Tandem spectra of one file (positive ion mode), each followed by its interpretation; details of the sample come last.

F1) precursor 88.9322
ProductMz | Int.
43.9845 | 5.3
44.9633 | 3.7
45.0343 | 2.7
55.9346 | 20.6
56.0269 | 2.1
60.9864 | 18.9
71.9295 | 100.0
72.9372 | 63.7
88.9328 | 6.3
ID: Reads as inorganic or metal-containing ion.

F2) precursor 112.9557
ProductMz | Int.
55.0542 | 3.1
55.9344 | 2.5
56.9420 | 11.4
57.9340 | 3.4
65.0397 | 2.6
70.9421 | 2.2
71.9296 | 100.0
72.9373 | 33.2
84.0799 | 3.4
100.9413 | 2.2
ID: Reads as inorganic or metal-containing ion.

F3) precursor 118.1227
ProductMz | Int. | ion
44.0501 | 34.5 | C2H6N+ loss of C4H10O
45.0341 | 19.7 | C2H5O+ loss of C4H11N
46.0650 | 5.3 | C2H8N+ loss of C4H8O
55.0548 | 9.5 | C4H7+ loss of C2H9NO
58.0656 | 86.4 | C3H8N+ loss of C3H8O
59.0730 | 100.0 | 
59.9307 | 2.2 | 
67.9360 | 4.1 | 
68.9418 | 3.6 | 
71.9288 | 4.8 | 
72.0808 | 39.9 | C4H10N+ loss of C2H6O
72.9357 | 14.1 | 
73.9385 | 9.1 | 
73.9890 | 2.1 | 
74.0960 | 7.5 | C4H12N+ loss of C2H4O
85.9407 | 2.6 | 
91.0551 | 2.7 | 
100.1119 | 22.0 | C6H14N+ loss of H2O
118.1214 | 6.2 | C6H16NO+ precursor
ID: Likely N,N-Diethylethanolamine, CCN(CC)CCO (C6H15NO, [M+H]+). Likely class: Organonitrogen compounds.
Structure candidates for C6H15NO [M+H]+, most likely first: N,N-Diethylethanolamine, CCN(CC)CCO (0.79); other (0.21)

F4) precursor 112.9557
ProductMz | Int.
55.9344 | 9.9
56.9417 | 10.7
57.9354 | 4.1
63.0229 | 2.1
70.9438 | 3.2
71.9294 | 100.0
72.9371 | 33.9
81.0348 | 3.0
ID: Reads as inorganic or metal-containing ion.

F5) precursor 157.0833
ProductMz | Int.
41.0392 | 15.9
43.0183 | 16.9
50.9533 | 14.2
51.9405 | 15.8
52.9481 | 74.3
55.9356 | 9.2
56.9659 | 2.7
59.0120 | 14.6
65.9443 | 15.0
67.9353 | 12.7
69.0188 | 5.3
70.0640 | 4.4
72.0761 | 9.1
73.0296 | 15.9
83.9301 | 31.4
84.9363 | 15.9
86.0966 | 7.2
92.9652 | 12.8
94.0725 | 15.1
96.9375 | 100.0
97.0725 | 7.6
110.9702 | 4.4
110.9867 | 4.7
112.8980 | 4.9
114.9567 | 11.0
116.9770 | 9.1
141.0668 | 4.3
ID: Small ions: 59.0120 C2H3O2+.

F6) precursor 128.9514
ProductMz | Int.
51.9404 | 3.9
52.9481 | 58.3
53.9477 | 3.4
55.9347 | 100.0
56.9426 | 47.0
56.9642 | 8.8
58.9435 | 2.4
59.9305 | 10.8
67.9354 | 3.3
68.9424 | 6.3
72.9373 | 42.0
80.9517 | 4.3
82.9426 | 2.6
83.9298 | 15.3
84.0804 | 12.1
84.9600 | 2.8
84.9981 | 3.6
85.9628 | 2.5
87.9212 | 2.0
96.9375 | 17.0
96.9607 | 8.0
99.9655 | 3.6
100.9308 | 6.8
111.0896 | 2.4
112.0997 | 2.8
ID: Reads as inorganic or metal-containing ion.

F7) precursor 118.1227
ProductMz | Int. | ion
44.0501 | 40.1 | C2H6N+ loss of C4H10O
44.9907 | 3.2 | 
45.0343 | 17.7 | C2H5O+ loss of C4H11N
55.9339 | 2.9 | 
58.0655 | 73.9 | C3H8N+ loss of C3H8O
58.9954 | 2.6 | 
59.0733 | 100.0 | 
63.0224 | 2.5 | 
67.9348 | 10.2 | 
68.9369 | 4.2 | 
71.9290 | 12.2 | 
72.0810 | 40.8 | C4H10N+ loss of C2H6O
72.9366 | 17.3 | 
73.9381 | 5.5 | 
74.0972 | 14.4 | C4H12N+ loss of C2H4O
76.9326 | 4.1 | 
77.0384 | 4.1 | 
90.0908 | 2.7 | 
91.0536 | 4.8 | 
100.1121 | 34.4 | C6H14N+ loss of H2O
113.9413 | 2.1 | 
118.1216 | 10.2 | C6H16NO+ precursor
ID: Likely N,N-Diethylethanolamine, CCN(CC)CCO (C6H15NO, [M+H]+). Likely class: Organonitrogen compounds.
Structure candidates for C6H15NO [M+H]+, most likely first: N,N-Diethylethanolamine, CCN(CC)CCO (0.78); other (0.22)

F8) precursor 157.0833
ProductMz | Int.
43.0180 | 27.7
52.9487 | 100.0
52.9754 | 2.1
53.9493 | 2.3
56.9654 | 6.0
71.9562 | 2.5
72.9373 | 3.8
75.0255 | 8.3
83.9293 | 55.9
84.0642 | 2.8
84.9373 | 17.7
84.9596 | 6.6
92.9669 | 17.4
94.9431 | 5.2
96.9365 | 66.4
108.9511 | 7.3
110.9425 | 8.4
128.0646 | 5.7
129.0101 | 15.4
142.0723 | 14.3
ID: Reads as inorganic or metal-containing ion.

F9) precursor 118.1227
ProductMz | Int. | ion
42.0346 | 4.5 | C2H4N+ loss of C4H12O
44.0503 | 28.2 | C2H6N+ loss of C4H10O
45.0343 | 25.5 | C2H5O+ loss of C4H11N
46.0655 | 10.3 | C2H8N+ loss of C4H8O
46.9869 | 3.1 | 
55.0540 | 2.1 | 
58.0654 | 66.9 | C3H8N+ loss of C3H8O
59.0732 | 100.0 | 
61.9275 | 3.3 | 
67.9352 | 3.7 | 
71.9290 | 11.3 | 
72.0810 | 45.7 | C4H10N+ loss of C2H6O
72.9363 | 18.7 | 
73.9383 | 7.3 | 
74.0967 | 14.6 | C4H12N+ loss of C2H4O
76.9319 | 3.9 | 
85.9370 | 4.9 | 
89.9352 | 2.2 | 
91.0538 | 7.1 | 
100.1121 | 29.7 | C6H14N+ loss of H2O
118.1218 | 19.5 | C6H16NO+ precursor
ID: Likely N,N-Diethylethanolamine, CCN(CC)CCO (C6H15NO, [M+H]+). Likely class: Organonitrogen compounds.
Structure candidates for C6H15NO [M+H]+, most likely first: N,N-Diethylethanolamine, CCN(CC)CCO (0.78); other (0.22)

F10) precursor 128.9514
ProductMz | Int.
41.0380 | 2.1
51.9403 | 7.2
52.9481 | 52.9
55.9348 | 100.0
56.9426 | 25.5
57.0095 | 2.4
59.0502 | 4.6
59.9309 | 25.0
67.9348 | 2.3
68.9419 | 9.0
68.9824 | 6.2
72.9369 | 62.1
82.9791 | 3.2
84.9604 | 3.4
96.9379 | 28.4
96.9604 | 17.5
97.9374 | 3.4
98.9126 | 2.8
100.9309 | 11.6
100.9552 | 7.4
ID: Reads as inorganic or metal-containing ion.

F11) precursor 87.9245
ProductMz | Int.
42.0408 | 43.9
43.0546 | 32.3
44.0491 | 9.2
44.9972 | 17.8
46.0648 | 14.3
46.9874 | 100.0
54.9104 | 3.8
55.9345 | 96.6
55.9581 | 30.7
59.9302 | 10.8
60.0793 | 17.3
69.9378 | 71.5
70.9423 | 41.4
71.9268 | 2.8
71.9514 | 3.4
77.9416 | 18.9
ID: Reads as inorganic or metal-containing ion.

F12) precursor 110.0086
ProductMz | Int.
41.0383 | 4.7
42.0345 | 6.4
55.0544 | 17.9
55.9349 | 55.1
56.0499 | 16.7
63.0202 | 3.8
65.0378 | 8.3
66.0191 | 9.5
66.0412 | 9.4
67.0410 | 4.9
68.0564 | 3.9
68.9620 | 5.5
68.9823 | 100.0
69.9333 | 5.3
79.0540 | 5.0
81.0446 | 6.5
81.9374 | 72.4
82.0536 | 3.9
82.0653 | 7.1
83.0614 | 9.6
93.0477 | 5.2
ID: Reads as inorganic or metal-containing ion.

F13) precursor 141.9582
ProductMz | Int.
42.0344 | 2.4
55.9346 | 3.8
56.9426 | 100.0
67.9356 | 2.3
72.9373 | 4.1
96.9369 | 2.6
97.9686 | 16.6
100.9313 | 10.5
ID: Reads as inorganic or metal-containing ion.

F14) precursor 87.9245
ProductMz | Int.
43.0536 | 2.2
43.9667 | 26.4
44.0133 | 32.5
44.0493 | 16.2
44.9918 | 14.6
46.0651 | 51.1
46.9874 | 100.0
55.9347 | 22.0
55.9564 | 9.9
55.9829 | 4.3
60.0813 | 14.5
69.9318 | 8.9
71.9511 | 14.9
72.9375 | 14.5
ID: Reads as inorganic or metal-containing ion.

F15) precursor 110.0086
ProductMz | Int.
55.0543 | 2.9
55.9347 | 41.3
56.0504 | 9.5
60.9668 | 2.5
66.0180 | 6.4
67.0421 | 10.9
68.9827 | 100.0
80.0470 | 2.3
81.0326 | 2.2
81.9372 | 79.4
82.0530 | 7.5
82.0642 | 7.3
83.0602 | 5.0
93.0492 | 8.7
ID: Reads as inorganic or metal-containing ion.

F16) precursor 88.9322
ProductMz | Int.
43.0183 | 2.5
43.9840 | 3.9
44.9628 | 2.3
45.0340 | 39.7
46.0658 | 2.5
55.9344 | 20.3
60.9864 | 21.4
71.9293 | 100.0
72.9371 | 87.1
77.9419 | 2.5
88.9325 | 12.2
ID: Reads as inorganic or metal-containing ion.

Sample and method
Species: Homo sapiens
Acquired on: 6545 Q-TOF LC/MS
Study: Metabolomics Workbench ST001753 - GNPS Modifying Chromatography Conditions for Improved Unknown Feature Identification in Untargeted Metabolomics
